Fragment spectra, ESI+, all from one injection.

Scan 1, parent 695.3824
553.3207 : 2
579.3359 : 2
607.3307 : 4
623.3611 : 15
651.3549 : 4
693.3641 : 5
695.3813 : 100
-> Likely formula C31H60O15 ([M+Na]+, ion C31H60NaO15+). Another ion of the same compound would help confirm this. Eluted at 5.4 min.

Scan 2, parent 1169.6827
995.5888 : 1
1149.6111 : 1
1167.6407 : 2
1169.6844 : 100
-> Tentative composition C54H105O26+. Another ion of the same compound would help confirm this. Eluted at 5.0 min.

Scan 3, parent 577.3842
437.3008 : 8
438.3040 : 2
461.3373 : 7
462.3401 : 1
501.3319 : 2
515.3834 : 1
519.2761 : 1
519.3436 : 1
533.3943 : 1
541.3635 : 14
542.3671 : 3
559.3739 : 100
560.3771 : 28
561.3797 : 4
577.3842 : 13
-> Tentative composition C32H53N2O7+. Eluted at 5.2 min.

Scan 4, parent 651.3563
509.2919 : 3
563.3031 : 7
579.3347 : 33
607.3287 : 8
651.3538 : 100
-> Tentative composition C29H56NaO14+. Another ion of the same compound would help confirm this. Eluted at 5.3 min.

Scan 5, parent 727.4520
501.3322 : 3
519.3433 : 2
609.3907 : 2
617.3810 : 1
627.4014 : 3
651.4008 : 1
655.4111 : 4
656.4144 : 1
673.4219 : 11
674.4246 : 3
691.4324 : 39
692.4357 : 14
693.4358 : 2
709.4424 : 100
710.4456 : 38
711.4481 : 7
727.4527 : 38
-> Likely formula C41H62N2O9 ([M+H]+, ion C41H63N2O9+). Eluted at 5.6 min.

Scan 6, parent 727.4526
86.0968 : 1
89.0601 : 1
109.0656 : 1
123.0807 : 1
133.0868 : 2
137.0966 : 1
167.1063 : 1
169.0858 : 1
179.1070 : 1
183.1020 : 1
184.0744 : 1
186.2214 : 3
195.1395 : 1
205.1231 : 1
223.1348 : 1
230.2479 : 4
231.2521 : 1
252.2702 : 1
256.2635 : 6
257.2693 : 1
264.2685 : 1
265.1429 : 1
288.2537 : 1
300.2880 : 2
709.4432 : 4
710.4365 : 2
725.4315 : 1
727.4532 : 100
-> Likely formula C41H62N2O9 ([M+H]+, ion C41H63N2O9+). A better scan would help confirm this. Eluted at 5.7 min.

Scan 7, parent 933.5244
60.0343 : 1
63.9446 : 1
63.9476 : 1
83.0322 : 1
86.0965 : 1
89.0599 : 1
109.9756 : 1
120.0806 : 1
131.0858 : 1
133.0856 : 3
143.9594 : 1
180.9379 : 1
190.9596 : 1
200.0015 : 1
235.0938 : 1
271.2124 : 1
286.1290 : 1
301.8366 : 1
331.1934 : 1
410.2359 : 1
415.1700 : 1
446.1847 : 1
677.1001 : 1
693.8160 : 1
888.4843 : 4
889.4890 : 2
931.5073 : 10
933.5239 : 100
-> Low-mass fragments fit 133.0856 C6H13O3+, 131.0858 C10H11+, 120.0806 C8H10N+, 89.0599 C4H9O2+, 86.0965 C5H12N+. Eluted at 4.8 min.

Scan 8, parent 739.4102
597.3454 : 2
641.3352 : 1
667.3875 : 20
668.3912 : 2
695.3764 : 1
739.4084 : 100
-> Tentative composition C33H64NaO16+. Another ion of the same compound would help confirm this. Eluted at 5.3 min.

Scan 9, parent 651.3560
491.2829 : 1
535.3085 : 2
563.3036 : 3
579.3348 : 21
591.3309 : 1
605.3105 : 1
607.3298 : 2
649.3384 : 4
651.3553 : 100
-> Likely formula C29H56O14 ([M+Na]+, ion C29H56NaO14+). Another ion of the same compound would help confirm this. Eluted at 5.2 min.

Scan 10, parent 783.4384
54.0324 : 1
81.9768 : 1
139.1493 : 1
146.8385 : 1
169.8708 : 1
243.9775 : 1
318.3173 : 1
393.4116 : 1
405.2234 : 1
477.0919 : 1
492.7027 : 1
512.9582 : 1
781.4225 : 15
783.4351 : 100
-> Tentative composition C35H68NaO17+. Another ion of the same compound would help confirm this. Eluted at 5.5 min.

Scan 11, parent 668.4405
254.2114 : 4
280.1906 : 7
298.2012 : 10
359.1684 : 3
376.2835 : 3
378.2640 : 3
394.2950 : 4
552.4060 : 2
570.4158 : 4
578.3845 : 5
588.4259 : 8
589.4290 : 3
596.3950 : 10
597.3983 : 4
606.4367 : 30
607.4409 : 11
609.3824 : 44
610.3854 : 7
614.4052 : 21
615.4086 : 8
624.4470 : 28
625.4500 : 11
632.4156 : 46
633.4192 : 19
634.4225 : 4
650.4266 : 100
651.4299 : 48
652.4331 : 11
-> Fragment formulas: 650.4266 C36H60NO9+, 632.4156 C36H58NO8+, 624.4470 C35H62NO8+, 606.4367 C35H60NO7+. Likely formula C36H61NO10 ([M+H]+, ion C36H62NO10+). Eluted at 5.6 min.

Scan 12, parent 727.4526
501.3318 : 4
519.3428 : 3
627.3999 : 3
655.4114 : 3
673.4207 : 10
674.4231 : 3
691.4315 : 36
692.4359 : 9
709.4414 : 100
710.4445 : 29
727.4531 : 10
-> Fragment formulas: 709.4414 C41H61N2O8+, 691.4315 C41H59N2O7+. Likely formula C41H62N2O9 ([M+H]+, ion C41H63N2O9+). Eluted at 5.7 min.

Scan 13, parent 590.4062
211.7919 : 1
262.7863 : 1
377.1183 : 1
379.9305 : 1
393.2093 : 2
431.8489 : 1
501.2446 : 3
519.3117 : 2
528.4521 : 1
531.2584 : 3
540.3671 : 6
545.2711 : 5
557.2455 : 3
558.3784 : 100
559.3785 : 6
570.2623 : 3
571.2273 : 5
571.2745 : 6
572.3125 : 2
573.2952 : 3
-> Ranked ion formulas (unconfirmed): C34H56NO7+ (31% of fragment height). Mass differences fit CH4O to 558.3784. Eluted at 5.9 min.

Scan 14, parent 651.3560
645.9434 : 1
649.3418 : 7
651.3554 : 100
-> Ion formula C29H56NaO14+; adduct and structure open. Another ion of the same compound would help confirm this. Eluted at 5.2 min.

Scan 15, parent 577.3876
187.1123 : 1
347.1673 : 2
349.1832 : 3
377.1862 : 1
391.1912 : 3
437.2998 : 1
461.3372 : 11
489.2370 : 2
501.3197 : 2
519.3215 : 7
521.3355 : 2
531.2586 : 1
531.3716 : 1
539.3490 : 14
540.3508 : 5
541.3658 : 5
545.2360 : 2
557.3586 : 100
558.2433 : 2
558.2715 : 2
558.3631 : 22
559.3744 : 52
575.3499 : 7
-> Ranked ion formulas (unconfirmed): C32H53N2O7+ (61% of fragment height). Mass differences fit H2O to 559.3744. Eluted at 5.4 min.

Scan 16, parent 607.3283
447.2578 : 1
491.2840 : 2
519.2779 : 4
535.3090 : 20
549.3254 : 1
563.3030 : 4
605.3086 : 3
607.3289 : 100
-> Tentative composition C27H52NaO13+. A better scan would help confirm this. Eluted at 5.2 min.
Candidates for C27H52O13 [M+Na]+, with the chance of each: CCCCCC(=O)OCCOCCOCCOCCOCCOCCOCCOCCOCCOCCC(=O)O 0.06 | C#CCOCCOCCOCCOCCOCCOCCOCCOCCOCCOCCOCCOCCO 0.04 | something else 0.90

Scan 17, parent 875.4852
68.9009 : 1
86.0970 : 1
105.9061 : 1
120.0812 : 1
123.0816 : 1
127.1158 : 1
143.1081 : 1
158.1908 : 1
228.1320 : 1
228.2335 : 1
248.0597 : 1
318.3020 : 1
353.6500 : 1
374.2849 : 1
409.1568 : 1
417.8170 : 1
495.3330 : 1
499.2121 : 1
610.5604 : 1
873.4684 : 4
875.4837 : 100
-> Low-mass fragments fit 158.1908 C10H24N+, 120.0812 C8H10N+, 86.0970 C5H12N+. Eluted at 4.7 min.

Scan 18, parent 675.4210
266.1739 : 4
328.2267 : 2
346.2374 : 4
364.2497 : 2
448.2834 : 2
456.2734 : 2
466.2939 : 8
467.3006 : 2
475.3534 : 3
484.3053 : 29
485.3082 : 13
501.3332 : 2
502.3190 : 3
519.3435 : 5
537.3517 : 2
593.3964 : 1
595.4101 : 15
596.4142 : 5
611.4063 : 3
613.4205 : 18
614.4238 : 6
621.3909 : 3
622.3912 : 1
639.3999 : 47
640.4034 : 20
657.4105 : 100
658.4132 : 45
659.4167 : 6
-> Mass differences fit H2O to 657.4105, 2 H2O to 639.3999. Eluted at 5.4 min.

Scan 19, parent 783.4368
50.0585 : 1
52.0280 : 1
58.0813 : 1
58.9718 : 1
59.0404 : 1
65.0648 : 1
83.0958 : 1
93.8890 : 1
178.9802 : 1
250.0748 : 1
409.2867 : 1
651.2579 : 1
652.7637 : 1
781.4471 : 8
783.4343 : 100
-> Tentative composition C35H68NaO17+. Another ion of the same compound would help confirm this. Eluted at 5.4 min.

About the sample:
MS platform: LTQ Orbitrap Elite
Run type: blank
Method: HCD 25 fragmentation
Project: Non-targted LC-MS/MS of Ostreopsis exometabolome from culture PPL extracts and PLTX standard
